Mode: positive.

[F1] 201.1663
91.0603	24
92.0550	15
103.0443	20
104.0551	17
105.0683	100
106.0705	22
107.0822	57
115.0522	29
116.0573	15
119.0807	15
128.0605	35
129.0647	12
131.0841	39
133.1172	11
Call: Unassigned. Elutes at 19.7 min.

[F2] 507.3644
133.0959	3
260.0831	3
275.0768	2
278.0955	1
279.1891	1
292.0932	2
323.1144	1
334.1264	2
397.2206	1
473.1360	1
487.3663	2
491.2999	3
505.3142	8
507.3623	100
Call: By mass alone: 133.0959 C5H13N2O2+. Elutes at 19.2 min.

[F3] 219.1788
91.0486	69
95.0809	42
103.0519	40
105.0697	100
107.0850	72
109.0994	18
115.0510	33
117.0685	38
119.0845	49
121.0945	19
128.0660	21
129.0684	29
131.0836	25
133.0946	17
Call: Unassigned. Elutes at 19.7 min.

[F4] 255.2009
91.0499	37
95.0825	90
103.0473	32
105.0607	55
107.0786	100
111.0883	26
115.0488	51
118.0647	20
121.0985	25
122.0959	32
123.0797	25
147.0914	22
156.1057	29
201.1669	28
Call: Unknown. Elutes at 19.4 min.

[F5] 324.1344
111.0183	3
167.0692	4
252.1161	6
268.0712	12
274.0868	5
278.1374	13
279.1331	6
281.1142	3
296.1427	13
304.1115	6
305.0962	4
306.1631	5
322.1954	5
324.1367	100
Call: Neutral losses: C4H8 to 268.0712. Elutes at 19.6 min.

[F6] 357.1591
255.0899	2	C18H11N2+
267.0895	6	C19H11N2+
268.0980	15	C19H12N2+•
269.1062	26	C19H13N2+
270.1099	6
281.1057	3	C20H13N2+
282.1093	2
283.1073	1
313.0995	6
314.1216	3
339.1484	12	C23H19N2O+
340.1475	3
355.2585	2
357.1593	100	precursor
Call: Likely 4-[4-(acridin-9-ylamino)phenyl]butanoic acid, O=C(O)CCCc1ccc(Nc2c3ccccc3nc3ccccc23)cc1 (C23H20N2O2, [M+H]+). Elutes at 19.5 min.
Chance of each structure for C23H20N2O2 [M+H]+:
4-[4-(acridin-9-ylamino)phenyl]butanoic acid, O=C(O)CCCc1ccc(Nc2c3ccccc3nc3ccccc23)cc1: 0.70
something else: 0.30

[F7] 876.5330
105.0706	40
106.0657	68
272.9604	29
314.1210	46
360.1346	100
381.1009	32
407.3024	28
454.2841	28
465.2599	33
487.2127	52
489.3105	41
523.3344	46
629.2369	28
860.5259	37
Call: By mass alone: 106.0657 C7H8N+. Elutes at 19.6 min.

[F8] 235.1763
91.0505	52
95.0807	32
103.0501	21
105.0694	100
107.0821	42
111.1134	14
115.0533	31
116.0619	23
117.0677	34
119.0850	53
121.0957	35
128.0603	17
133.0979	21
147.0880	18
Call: By mass alone: 121.0957 C4H13N2O2+. Formula candidates: C9H23N4O3+ 0.08. Elutes at 19.6 min.

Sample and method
Sample origin: Streptomyces
Acquired on: micrOTOF-Q II
Material: bacterial culture extract
Method: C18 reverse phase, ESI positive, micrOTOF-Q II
Medium: A1 liquid medium
Extract: ethyl acetate
Setting: deep sea
Insecticidal activity class: C
Project: Dataset Creation from GNPS Molcular Networking
Keywords: Marine, Bacteria
